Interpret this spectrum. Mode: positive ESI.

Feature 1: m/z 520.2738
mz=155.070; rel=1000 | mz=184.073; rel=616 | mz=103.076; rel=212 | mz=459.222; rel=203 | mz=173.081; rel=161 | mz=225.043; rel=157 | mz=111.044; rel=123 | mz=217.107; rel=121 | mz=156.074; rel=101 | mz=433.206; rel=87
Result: Ranked ion formulas (unconfirmed): C28H42NO6S+ 0.13. RT 5.7 min.

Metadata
Source: Homo sapiens
Acquired on: Q Exactive
Preparation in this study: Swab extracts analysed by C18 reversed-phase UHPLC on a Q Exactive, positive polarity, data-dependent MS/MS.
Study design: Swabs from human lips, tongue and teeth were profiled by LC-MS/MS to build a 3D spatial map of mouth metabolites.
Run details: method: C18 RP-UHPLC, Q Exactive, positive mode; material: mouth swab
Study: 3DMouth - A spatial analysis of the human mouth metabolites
